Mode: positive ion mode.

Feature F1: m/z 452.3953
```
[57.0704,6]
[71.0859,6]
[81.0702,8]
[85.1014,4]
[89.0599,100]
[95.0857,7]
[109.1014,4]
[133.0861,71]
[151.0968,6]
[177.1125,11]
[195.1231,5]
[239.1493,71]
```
[M+NH4]+ of C24H50O6; probably CCCCCCCCCCCCCCOCCOCCOCCOCCOCCO or a near isomer. Likely class: Organooxygen compounds. Estimated probability 0.73. RT 5.7 min.
Possible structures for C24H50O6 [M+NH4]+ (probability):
- 73% CCCCCCCCCCCCCCOCCOCCOCCOCCOCCO
- 27% something else
Fragment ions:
- 57.0704 = C4H9+
- 71.0859 = C5H11+
- 81.0702 = C6H9+
- 85.1014 = C6H13+
- 95.0857 = C7H11+
- 109.1014 = C8H13+
- 151.0968 = C6H15O4+
- 195.1231 = C8H19O5+
- 239.1493 = C10H23O6+

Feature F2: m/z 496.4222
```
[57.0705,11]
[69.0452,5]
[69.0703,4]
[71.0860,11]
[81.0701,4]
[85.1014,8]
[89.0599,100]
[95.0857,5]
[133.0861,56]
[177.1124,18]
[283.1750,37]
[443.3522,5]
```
Likely formula C26H54O7 ([M+NH4]+, ion C26H58NO7+). Estimated probability 0.88. RT 5.7 min.
Possible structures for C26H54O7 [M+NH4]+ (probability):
- 30% 3,6,9,12,15,18-Hexaoxadotriacontan-1-ol, CCCCCCCCCCCCCCOCCOCCOCCOCCOCCOCCO
- 7% CCCCCCCCCCCCC(C)OCCOCCOCCOCCOCCOCCO (in silico)
- 63% something else
Fragment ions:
- 57.0705 = C4H9+
- 69.0703 = C5H9+
- 71.0860 = C5H11+
- 81.0701 = C6H9+
- 85.1014 = C6H13+
- 95.0857 = C7H11+
- 283.1750 = C12H27O7+

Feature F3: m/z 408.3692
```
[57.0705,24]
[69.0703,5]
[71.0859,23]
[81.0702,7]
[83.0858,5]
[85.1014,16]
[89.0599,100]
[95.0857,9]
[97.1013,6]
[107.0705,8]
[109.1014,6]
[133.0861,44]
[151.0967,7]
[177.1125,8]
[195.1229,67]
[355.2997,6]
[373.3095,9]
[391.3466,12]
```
Tentatively 2-[2-[2-(2-tetradecoxyethoxy)ethoxy]ethoxy]ethanol, CCCCCCCCCCCCCCOCCOCCOCCOCCO or a related isomer (C22H46O5, [M+NH4]+). Likely class: Organooxygen compounds. A better scan would help confirm this. Estimated probability 0.56. RT 5.7 min.
Possible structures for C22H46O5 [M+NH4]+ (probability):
- 56% 2-[2-[2-(2-tetradecoxyethoxy)ethoxy]ethoxy]ethanol, CCCCCCCCCCCCCCOCCOCCOCCOCCO
- 44% something else
Fragment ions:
- 57.0705 = C4H9+
- 69.0703 = C5H9+
- 71.0859 = C5H11+
- 81.0702 = C6H9+
- 83.0858 = C6H11+
- 85.1014 = C6H13+
- 95.0857 = C7H11+
- 97.1013 = C7H13+
- 107.0705 = C4H11O3+
- 109.1014 = C8H13+
- 151.0967 = C6H15O4+
- 195.1229 = C8H19O5+

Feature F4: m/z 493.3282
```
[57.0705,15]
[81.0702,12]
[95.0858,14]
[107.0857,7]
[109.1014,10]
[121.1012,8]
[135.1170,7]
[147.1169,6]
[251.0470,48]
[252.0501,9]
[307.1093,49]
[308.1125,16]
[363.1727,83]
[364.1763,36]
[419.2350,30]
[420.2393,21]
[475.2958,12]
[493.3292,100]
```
Ion formula probably C30H46NaO4+. Some main peaks are unassigned, so the spectrum may be mixed. RT 5.7 min.

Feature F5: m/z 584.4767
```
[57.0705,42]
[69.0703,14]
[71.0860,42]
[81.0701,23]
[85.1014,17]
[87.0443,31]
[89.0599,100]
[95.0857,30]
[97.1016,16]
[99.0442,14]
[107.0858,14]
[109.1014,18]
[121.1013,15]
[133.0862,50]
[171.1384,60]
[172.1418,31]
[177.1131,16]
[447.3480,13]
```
Likely formula C30H62O9 ([M+NH4]+, ion C30H66NO9+). A better scan would help confirm this. Estimated probability 0.71. RT 5.7 min.
Possible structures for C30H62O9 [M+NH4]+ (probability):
- 43% CCCCCCCCCCCCCCOCCOCCOCCOCCOCCOCCOCCOCCO
- 57% something else
Fragment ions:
- 57.0705 = C4H9+
- 69.0703 = C5H9+
- 71.0860 = C5H11+
- 81.0701 = C6H9+
- 85.1014 = C6H13+
- 87.0443 = C4H7O2+
- 89.0599 = C4H9O2+
- 95.0857 = C7H11+
- 97.1016 = C7H13+
- 99.0442 = C5H7O2+
- 107.0858 = C8H11+
- 109.1014 = C8H13+
- 171.1384 = C10H19O2+
- 177.1131 = C8H17O4+

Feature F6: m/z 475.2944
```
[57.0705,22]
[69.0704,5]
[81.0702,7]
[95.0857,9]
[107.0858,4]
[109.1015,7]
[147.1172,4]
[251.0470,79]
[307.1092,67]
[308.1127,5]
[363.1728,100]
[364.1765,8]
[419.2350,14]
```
Likely formula C28H43O4P ([M+H]+, ion C28H44O4P+). A better scan would help confirm this. Estimated probability 0.79. RT 5.7 min.
Possible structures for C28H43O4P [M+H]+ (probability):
- 42% bis(2,4-ditert-butylphenyl) hydrogen phosphate, CC(C)(C)c1ccc(OP(=O)(O)Oc2ccc(C(C)(C)C)cc2C(C)(C)C)c(C(C)(C)C)c1
- 58% something else
Fragment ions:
- 57.0705 = C4H9+
- 69.0704 = C5H9+
- 81.0702 = C6H9+
- 95.0857 = C7H11+
- 107.0858 = C8H11+
- 109.1015 = C8H13+
- 147.1172 = C11H15+
- 251.0470 = C12H12O4P+
- 307.1092 = C16H20O4P+
- 363.1728 = C20H28O4P+
- 419.2350 = C24H36O4P+ (C4H8 lost)

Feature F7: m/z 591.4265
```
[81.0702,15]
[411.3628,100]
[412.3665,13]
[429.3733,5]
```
Tentatively CCC(CCC(C)C1CCC2C3C(=O)C=C4CC(OC5OC(CO)C(O)C(O)C5O)CCC4(C)C3CCC12C)C(C)C or a related isomer (C35H58O7, [M+H]+). Likely class: Steroids and steroid derivatives. Estimated probability 0.67. RT 5.7 min.
Possible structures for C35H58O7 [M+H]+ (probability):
- 67% CCC(CCC(C)C1CCC2C3C(=O)C=C4CC(OC5OC(CO)C(O)C(O)C5O)CCC4(C)C3CCC12C)C(C)C
- 33% something else
Fragment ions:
- 81.0702 = C6H9+
- 411.3628 = C29H47O+
- 429.3733 = C29H49O2+

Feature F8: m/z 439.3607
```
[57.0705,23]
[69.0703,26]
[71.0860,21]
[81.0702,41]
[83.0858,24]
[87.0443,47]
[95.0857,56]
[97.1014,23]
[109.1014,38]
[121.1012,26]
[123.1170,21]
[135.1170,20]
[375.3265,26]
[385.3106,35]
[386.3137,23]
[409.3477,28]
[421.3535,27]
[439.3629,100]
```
Ion formula probably C26H48NO4+. What was isolated is the M+1 isotope of that ion. Estimated probability 0.87. RT 5.7 min.

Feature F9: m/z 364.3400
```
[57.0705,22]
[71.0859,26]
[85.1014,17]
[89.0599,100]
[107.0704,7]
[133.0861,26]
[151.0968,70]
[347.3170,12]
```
Tentatively 2-[2-(2-tetradecoxyethoxy)ethoxy]ethanol, CCCCCCCCCCCCCCOCCOCCOCCO or a related isomer (C20H42O4, [M+NH4]+). Likely class: Organooxygen compounds. Estimated probability 0.59. RT 5.7 min.
Possible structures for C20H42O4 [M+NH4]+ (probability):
- 59% 2-[2-(2-tetradecoxyethoxy)ethoxy]ethanol, CCCCCCCCCCCCCCOCCOCCOCCO
- 41% something else
Fragment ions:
- 57.0705 = C4H9+
- 71.0859 = C5H11+
- 85.1014 = C6H13+
- 107.0704 = C4H11O3+
- 151.0968 = C6H15O4+
- 347.3170 = C20H43O4+ (NH3 lost)

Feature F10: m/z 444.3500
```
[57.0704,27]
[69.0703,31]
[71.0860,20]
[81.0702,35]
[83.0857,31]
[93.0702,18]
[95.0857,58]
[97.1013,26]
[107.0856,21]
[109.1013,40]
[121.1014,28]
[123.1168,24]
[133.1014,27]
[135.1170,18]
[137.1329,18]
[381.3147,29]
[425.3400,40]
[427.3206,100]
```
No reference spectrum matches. No formula scored well. Small ions: 137.1329 C10H17+, 135.1170 C10H15+, 123.1168 C9H15+, 109.1013 C8H13+, 107.0856 C8H11+, 97.1013 C7H13+, 95.0857 C7H11+, 93.0702 C7H9+, 83.0857 C6H11+, 81.0702 C6H9+, 71.0860 C5H11+, 69.0703 C5H9+, 57.0704 C4H9+. RT 5.7 min.

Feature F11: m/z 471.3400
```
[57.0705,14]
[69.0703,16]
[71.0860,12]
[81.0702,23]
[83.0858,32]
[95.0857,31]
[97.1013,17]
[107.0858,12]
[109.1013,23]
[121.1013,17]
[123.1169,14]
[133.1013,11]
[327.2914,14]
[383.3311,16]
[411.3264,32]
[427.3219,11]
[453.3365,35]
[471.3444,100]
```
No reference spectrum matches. No formula scored well. Small ions: 123.1169 C9H15+, 109.1013 C8H13+, 107.0858 C8H11+, 97.1013 C7H13+, 95.0857 C7H11+, 83.0858 C6H11+, 81.0702 C6H9+, 71.0860 C5H11+, 69.0703 C5H9+, 57.0705 C4H9+. RT 5.7 min.

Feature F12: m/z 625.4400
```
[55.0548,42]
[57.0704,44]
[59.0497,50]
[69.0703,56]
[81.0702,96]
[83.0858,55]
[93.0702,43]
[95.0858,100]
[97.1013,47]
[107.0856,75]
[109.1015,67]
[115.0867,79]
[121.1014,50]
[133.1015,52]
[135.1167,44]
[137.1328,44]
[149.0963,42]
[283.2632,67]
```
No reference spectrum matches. Candidate ion formulas, none certain: C34H61N2O8+, score 0.10. Small ions: 149.0963 C10H13O+, 137.1328 C10H17+, 135.1167 C10H15+, 115.0867 C5H11N2O+, 109.1015 C8H13+, 107.0856 C8H11+, 97.1013 C7H13+, 95.0858 C7H11+, 93.0702 C7H9+, 83.0858 C6H11+, 81.0702 C6H9+, 69.0703 C5H9+, 59.0497 C3H7O+, 57.0704 C4H9+, 55.0548 C4H7+. RT 5.8 min.

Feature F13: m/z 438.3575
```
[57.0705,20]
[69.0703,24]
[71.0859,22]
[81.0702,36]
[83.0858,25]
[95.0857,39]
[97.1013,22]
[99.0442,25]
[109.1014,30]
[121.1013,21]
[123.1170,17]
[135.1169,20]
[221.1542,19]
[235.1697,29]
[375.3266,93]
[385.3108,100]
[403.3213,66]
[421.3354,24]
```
Likely formula C26H44O4 ([M+NH4]+, ion C26H48NO4+). A better scan would help confirm this. Estimated probability 0.91. RT 5.8 min.
Fragment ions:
- 57.0705 = C4H9+
- 69.0703 = C5H9+
- 71.0859 = C5H11+
- 81.0702 = C6H9+
- 83.0858 = C6H11+
- 95.0857 = C7H11+
- 97.1013 = C7H13+
- 99.0442 = C5H7O2+
- 109.1014 = C8H13+
- 123.1170 = C9H15+
- 135.1169 = C10H15+
- 221.1542 = C14H21O2+
- 235.1697 = C15H23O2+
- 375.3266 = C25H43O2+ (CH5NO2 lost)
- 385.3108 = C26H41O2+ (2 H2O + NH3 lost)
- 403.3213 = C26H43O3+ (H2O + NH3 lost)

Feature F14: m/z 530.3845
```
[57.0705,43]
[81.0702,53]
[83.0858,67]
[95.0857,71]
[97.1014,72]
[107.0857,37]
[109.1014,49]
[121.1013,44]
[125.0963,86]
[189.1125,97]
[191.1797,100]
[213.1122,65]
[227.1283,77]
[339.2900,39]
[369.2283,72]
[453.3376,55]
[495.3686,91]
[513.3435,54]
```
Composition C32H52NO5+; not identified further. A better scan would help confirm this. Estimated probability 0.96. RT 5.8 min.
Fragment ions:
- 57.0705 = C4H9+
- 81.0702 = C6H9+
- 83.0858 = C6H11+
- 95.0857 = C7H11+
- 97.1014 = C7H13+
- 107.0857 = C8H11+
- 109.1014 = C8H13+
- 189.1125 = C9H17O4+
- 191.1797 = C14H23+
- 213.1122 = C11H17O4+
- 227.1283 = C12H19O4+
- 339.2900 = C21H39O3+
- 369.2283 = C23H31NO3+•
- 453.3376 = C30H45O3+ (C2H7NO2 lost)
- 495.3686 = C32H49NO3+•

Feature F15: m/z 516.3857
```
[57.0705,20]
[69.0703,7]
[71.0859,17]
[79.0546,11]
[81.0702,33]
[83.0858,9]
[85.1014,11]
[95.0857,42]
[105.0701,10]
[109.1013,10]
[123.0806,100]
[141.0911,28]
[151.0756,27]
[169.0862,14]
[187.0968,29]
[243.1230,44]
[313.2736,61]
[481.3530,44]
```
Ion formula probably C28H54NO7+. RT 5.8 min.
Fragment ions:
- 57.0705 = C4H9+
- 69.0703 = C5H9+
- 71.0859 = C5H11+
- 79.0546 = C6H7+
- 81.0702 = C6H9+
- 83.0858 = C6H11+
- 85.1014 = C6H13+
- 95.0857 = C7H11+
- 105.0701 = C8H9+
- 109.1013 = C8H13+
- 141.0911 = C8H13O2+
- 151.0756 = C9H11O2+
- 169.0862 = C9H13O3+
- 187.0968 = C9H15O4+
- 243.1230 = C12H19O5+
- 313.2736 = C19H37O3+
- 481.3530 = C28H49O6+ (H2O + NH3 lost)

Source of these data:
Organism or sample type: Homo sapiens
Mass spectrometer: Q Exactive
Sample metadata: method: C18 positive ESI, Q Exactive; material: nasal cavity; extract: ethanol-water (9:1); clinical group: healthy
Study: Amerindians UrbanizationGradient
Keywords: feces, urine, skin, urban
